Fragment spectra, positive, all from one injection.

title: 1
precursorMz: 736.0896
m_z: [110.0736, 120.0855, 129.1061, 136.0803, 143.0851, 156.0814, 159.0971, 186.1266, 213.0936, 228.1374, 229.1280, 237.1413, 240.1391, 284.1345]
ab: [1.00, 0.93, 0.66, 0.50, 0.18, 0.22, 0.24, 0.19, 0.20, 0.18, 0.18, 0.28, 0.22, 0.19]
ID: Small ions: 156.0814 C11H10N+, 143.0851 C11H11+. Elutes at 6.8 min.

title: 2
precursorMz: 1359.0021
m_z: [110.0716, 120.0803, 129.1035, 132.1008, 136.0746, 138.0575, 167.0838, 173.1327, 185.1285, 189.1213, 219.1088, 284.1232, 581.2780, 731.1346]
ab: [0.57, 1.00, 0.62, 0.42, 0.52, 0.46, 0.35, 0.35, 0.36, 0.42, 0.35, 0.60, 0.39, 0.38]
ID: Small ions: 173.1327 C13H17+, 120.0803 C8H10N+. Often a marker: 120.0803 (phenylalanine immonium); isomers are possible. Elutes at 6.9 min.

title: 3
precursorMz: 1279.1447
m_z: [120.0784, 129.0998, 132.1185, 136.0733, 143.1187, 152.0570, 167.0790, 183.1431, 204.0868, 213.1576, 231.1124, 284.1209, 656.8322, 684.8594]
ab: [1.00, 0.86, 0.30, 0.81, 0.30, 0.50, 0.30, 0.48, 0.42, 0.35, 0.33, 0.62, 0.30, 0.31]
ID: Small ions: 143.1187 C7H15N2O+. Elutes at 6.9 min.

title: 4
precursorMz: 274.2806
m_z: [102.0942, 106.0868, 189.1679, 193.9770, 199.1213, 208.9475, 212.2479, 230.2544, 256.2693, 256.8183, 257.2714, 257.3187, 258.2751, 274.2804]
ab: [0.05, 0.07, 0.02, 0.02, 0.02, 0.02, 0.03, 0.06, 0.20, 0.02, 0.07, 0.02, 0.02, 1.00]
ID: Neutral losses: H2O to 256.2693. Elutes at 6.9 min.

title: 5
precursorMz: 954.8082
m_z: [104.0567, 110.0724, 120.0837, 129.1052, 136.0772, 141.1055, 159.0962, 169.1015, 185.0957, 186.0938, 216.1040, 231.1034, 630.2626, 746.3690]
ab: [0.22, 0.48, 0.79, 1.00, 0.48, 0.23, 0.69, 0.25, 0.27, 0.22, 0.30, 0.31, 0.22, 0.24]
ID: Small ions: 169.1015 C13H13+. Elutes at 6.9 min.

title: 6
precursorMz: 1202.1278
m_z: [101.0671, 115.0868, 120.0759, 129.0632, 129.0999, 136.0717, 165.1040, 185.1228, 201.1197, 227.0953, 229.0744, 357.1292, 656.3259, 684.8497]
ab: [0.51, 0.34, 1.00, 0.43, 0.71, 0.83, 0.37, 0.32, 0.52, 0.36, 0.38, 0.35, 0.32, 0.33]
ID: Small ions: 115.0868 C5H11N2O+. Elutes at 7.0 min.

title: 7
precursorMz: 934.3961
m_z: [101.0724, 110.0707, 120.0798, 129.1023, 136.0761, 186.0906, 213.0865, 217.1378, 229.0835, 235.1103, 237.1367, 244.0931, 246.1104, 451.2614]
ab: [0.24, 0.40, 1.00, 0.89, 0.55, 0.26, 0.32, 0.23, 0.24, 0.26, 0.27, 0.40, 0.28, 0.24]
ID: Small ions: 136.0761 C8H10NO+. Often a marker: 136.0761 (tyrosine immonium); isomers are possible. Elutes at 7.0 min.

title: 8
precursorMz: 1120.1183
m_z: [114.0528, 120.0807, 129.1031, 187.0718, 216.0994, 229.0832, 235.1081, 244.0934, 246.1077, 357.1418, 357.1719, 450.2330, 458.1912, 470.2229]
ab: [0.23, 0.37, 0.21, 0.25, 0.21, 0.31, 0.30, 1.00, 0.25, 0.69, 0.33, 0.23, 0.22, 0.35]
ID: Small ions: 129.1031 C6H13N2O+, 120.0807 C8H10N+. Often a marker: 120.0807 (phenylalanine immonium); isomers are possible. Elutes at 7.0 min.

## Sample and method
Species: Homo sapiens
Mass spectrometer: maXis
Sample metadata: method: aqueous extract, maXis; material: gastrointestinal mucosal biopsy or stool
Dataset: Human dataset
